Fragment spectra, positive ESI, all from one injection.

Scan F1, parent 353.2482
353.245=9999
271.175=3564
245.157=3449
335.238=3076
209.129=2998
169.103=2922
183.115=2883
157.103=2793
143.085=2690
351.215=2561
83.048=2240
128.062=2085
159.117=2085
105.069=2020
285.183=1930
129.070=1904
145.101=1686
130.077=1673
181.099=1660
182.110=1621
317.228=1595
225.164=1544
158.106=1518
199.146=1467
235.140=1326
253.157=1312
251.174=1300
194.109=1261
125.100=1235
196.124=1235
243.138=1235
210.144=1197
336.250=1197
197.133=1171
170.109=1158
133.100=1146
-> Neutral losses: H2O to 335.238. Small ions: 159.117 C12H15+, 145.101 C11H13+, 143.085 C11H11+, 129.070 C10H9+. Formula: undetermined. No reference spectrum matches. Observed at 3.7 min.

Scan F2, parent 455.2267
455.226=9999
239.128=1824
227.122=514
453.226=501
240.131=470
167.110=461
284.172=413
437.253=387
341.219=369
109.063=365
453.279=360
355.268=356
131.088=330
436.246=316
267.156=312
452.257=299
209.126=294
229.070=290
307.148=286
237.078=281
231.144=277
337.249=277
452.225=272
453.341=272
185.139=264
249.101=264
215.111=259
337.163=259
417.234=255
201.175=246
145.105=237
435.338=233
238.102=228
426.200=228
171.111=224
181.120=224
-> The ion is C21H36NaO9+. This ion alone may not settle the call. Observed at 3.7 min.

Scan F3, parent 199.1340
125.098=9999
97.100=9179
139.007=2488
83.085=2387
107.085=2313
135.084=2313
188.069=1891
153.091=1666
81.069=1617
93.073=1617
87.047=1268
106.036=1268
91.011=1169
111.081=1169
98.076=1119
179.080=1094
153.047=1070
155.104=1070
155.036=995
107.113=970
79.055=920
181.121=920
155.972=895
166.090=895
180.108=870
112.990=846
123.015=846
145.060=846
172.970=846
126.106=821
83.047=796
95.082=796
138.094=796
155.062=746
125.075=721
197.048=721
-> Ion formula probably C11H19O3+. Much of the strong signal is not assigned to this ion. Observed at 3.7 min.

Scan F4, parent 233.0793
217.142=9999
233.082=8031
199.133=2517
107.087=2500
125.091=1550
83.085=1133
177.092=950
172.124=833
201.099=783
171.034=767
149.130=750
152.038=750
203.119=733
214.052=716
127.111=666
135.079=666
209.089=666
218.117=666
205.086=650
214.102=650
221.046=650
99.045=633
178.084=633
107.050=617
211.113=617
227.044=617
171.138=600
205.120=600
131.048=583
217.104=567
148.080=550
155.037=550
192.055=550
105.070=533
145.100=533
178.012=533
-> Small ions: 105.070 C8H9+. Formula: undetermined. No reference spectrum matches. Observed at 3.7 min.

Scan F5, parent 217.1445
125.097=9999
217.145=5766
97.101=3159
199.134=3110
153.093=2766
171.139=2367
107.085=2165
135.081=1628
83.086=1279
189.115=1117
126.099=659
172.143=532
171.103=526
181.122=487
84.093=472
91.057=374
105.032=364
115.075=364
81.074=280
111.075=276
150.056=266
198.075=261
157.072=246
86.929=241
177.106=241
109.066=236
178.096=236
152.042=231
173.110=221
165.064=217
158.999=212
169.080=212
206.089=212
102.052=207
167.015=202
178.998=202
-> Ion C11H21O4+, likely [M+H]+ of C11H20O4; structure open. This scan alone may not settle the call. Observed at 3.7 min.
Possible structures for C11H20O4 [M+H]+ (probability): 0.13 azelaic acid monoethyl ester, CCOC(=O)CCCCCCCC(=O)O | 0.87 not listed
Peak formulas, by exact mass: 83.086 C6H11+ | 97.101 C7H13+ | 107.085 C8H11+ | 125.097 C8H13O+ loss of C3H8O3 | 135.081 C9H11O+ loss of C2H10O3 | 171.139 C10H19O2+ loss of CH2O2 | 181.122 C11H17O2+ loss of 2 H2O | 199.134 C11H19O3+ loss of H2O | 217.145 precursor

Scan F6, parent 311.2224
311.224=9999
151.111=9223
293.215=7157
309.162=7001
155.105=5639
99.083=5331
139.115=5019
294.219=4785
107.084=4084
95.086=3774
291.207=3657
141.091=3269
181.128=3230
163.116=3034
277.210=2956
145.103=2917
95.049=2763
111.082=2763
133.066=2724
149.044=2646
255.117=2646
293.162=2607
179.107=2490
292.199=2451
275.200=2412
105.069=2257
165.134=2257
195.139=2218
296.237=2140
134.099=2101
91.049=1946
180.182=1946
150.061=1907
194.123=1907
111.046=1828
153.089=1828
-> Ion C18H31O4+, likely [M+H]+ of C18H30O4; structure open. Much of the strong signal is not assigned to this ion. Observed at 3.7 min.

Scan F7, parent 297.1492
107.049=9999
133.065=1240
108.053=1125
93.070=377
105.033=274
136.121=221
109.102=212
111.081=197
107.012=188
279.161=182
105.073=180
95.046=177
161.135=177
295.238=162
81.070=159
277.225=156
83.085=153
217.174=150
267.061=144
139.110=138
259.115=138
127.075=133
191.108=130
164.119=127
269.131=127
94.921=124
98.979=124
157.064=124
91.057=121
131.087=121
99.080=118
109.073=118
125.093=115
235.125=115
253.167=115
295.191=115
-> The ion is C19H21O3+. This scan alone may not settle the call. Observed at 3.7 min.
Possible structures for C19H20O3 [M+H]+ (probability): 0.13 Platyphyllenone, O=C(C=CCCc1ccc(O)cc1)CCc1ccc(O)cc1 | 0.87 not listed
Peak formulas, by exact mass: 107.049 C7H7O+ | 133.065 C9H9O+

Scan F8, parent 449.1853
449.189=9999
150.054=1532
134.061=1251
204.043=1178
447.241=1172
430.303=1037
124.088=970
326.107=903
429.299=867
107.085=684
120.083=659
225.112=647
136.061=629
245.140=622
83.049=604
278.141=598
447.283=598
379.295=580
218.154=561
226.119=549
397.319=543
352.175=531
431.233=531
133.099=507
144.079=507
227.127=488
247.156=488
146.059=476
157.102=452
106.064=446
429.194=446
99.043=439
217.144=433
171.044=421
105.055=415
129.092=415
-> Small ions: 157.102 C12H13+, 107.085 C8H11+, 105.055 C4H9O3+, 83.049 C5H7O+. Formula: undetermined. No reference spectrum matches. Observed at 3.8 min.

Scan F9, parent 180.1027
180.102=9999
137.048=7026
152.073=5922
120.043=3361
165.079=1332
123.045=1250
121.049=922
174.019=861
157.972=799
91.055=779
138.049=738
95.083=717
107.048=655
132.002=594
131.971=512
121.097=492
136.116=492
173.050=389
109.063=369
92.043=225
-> The ion is C10H14NO2+. This scan alone may not settle the call. Observed at 3.8 min.

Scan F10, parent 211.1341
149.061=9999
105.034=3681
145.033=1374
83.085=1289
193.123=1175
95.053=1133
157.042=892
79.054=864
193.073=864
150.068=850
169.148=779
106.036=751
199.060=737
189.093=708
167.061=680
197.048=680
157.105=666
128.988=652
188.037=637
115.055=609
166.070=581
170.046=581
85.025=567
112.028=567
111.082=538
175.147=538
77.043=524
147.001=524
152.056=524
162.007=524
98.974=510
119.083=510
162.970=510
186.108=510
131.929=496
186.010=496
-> The ion is C12H19O3+. This scan alone may not settle the call. Observed at 3.8 min.

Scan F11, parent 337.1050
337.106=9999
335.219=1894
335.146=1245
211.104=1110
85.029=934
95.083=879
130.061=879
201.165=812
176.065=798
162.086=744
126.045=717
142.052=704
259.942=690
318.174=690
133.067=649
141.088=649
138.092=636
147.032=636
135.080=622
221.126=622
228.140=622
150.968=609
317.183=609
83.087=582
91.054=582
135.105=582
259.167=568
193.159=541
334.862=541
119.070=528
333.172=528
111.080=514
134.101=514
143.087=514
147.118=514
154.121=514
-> Ion formula probably C18H18NaO5+. This scan alone may not settle the call. Observed at 3.8 min.

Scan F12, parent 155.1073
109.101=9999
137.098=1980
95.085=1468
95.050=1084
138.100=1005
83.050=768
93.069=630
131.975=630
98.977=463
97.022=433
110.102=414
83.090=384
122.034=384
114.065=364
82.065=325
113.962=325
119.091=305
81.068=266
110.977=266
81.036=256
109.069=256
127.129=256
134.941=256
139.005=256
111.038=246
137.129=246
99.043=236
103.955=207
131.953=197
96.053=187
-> Ion C9H15O2+, likely [M+H]+ of C9H14O2; structure open. This scan alone may not settle the call. Observed at 3.8 min.
Peak formulas, by exact mass: 83.050 C5H7O+ loss of C4H8O | 93.069 C7H9+ loss of C2H6O2 | 95.050 C6H7O+ loss of C3H8O | 95.085 C7H11+ loss of C2H4O2 | 109.101 C8H13+ loss of CH2O2

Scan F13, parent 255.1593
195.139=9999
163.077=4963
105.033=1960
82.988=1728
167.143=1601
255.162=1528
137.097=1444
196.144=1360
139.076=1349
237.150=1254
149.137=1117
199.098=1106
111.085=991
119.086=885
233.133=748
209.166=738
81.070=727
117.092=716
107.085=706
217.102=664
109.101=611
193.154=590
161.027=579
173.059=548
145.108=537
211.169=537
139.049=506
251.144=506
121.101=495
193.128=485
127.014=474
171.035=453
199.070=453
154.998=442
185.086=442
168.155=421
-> Ion formula probably C14H23O4+. Observed at 3.9 min.
Peak formulas, by exact mass: 81.070 C6H9+ | 105.033 C7H5O+ | 107.085 C8H11+ | 109.101 C8H13+ | 117.092 C6H13O2+ | 119.086 C9H11+ | 121.101 C9H13+ | 137.097 C9H13O+ | 139.076 C8H11O2+ | 167.143 C11H19O+ loss of C3H4O3 | 195.139 C12H19O2+ loss of C2H4O2 | 211.169 C13H23O2+ loss of CO2 | 237.150 C14H21O3+ loss of H2O | 255.162 precursor

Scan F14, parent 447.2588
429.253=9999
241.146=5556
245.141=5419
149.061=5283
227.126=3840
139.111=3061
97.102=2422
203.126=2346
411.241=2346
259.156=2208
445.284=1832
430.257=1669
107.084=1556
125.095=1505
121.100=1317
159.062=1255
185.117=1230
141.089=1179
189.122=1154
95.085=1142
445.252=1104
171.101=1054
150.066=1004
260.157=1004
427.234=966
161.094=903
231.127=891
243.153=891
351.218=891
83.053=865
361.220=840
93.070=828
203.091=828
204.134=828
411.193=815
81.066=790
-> Ion formula probably C22H39O9+. This scan alone may not settle the call. Observed at 3.9 min.

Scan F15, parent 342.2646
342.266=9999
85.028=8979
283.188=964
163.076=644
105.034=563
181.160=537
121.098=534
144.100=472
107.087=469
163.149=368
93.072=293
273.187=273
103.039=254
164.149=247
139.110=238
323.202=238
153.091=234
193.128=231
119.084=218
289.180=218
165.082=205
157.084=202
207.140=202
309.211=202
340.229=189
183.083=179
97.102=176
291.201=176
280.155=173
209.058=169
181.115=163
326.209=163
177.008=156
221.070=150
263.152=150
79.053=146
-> The ion is C19H36NO4+. This scan alone may not settle the call. Observed at 3.9 min.
Peak formulas, by exact mass: 85.028 C4H5O2+ | 105.034 C7H5O+ | 107.087 C8H11+ | 163.076 C10H11O2+ | 181.160 C12H21O+ | 342.266 precursor

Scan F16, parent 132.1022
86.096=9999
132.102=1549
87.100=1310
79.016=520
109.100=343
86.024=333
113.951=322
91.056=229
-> The ion is C6H14NO2+. This scan alone may not settle the call. Observed at 3.9 min.

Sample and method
Organism: Homo sapiens
MS platform: maXis
Clinical group: rotavirus vaccine responder
Cesarean delivery: Yes
Extract: 90% ethanol
Treatment: antibiotic use: <1 month
Material: stool
Project: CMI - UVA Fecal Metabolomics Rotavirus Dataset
